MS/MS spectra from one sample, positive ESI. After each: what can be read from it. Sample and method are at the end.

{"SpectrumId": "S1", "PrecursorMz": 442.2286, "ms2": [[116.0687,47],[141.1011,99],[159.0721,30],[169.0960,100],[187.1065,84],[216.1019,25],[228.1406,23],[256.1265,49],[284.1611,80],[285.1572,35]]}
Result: Ion C19H32N5O7+, likely [M+H]+ of C19H31N5O7; structure open. Class: Polypeptides. A better scan would help confirm this. Retention time: 0.6 min.
Candidates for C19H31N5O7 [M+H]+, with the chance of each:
- CC(N)C(=O)NC(CO)C(=O)N1CCCC1C(=O)NC(C)C(=O)N1CCCC1C(=O)O (in silico) 0.09
- CC(NC(=O)C1CCCN1C(=O)C(C)NC(=O)C(N)CO)C(=O)N1CCCC1C(=O)O (in silico) 0.05
- something else 0.86
Fragment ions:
- m/z 285.1572 C17H21N2O2+
- m/z 256.1265 C11H18N3O4+
- m/z 216.1019 C13H14NO2+
- m/z 187.1065 C8H15N2O3+
- m/z 169.0960 C8H13N2O2+
- m/z 141.1011 C7H13N2O+

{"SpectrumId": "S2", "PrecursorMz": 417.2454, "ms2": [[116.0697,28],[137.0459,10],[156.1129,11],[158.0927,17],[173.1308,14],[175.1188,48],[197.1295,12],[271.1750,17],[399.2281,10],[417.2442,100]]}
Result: Ion C17H33N6O6+, likely [M+H]+ of C17H32N6O6; structure open. Class: Polypeptides. A better scan would help confirm this. Retention time: 0.8 min.
Fragment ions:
- m/z 417.2442 C17H33N6O6+ precursor
- m/z 271.1750 C12H23N4O3+
- m/z 175.1188 C6H15N4O2+
- m/z 173.1308 C13H17+
- m/z 158.0927 C6H12N3O2+
- m/z 156.1129 C7H14N3O+
- m/z 137.0459 C5H5N4O+
- m/z 116.0697 C5H10NO2+

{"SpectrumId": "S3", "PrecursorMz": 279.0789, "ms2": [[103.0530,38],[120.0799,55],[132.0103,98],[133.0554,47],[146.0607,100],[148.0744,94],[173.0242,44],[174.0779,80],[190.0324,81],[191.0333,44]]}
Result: [M+H]+ of C13H14N2O3S; a weak lead is O=C(O)C1CSC(Cc2c[nH]c3ccc(O)cc23)N1 or something close to it. Class: Carboxylic acids and derivatives. Retention time: 1.1 min.
Candidates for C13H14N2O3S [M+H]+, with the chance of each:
- O=C(O)C1CSC(Cc2c[nH]c3ccc(O)cc23)N1 0.40
- COc1ccc2[nH]cc(C3NC(C(=O)O)CS3)c2c1 0.03
- something else 0.57
Fragment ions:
- m/z 190.0324 C10H8NOS+
- m/z 174.0779 C10H10N2O+•
- m/z 148.0744 C9H10NO+
- m/z 146.0607 C9H8NO+
- m/z 132.0103 C4H6NO2S+
- m/z 120.0799 C8H10N+
- m/z 103.0530 C8H7+

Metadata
MS platform: maXis
Preparation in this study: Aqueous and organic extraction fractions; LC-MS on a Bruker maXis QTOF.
Run details: run type: pooled QC
Data set: Mouse dataset
